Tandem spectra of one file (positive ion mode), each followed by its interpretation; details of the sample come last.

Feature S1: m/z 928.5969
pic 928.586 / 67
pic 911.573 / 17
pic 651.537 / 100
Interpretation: A weak lead: PI 40:6, C49H83O13P, [M+NH4]+. tR 360 s.

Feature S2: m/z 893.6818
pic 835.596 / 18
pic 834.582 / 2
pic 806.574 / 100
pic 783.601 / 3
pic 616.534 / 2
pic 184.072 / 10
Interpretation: Best ion formula, uncertain: C51H94N2O8P+. A better scan would help confirm this. tR 373 s.
Peaks: 184.072: C5H15NO4P+; 806.574: C46H81NO8P+ (C5H13N lost); 835.596: C47H84N2O8P+ (C4H10 lost)

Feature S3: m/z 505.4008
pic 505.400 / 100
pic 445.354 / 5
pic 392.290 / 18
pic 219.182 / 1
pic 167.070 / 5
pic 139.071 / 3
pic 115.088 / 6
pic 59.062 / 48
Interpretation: Small ions: 115.088 C5H11N2O+, 59.062 C2H7N2+. Tentative formulas, best first: C30H53N2O4+ (100% of fragment height). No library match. tR 338 s.

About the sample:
Sample origin: Mus musculus
Study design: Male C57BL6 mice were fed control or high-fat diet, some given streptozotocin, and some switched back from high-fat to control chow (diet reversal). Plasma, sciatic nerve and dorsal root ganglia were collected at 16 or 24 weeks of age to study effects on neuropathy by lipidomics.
Material: plasma
Treatment: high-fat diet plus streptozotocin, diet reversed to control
Strain: C57BL/6
Time: 24 weeks of age
Study: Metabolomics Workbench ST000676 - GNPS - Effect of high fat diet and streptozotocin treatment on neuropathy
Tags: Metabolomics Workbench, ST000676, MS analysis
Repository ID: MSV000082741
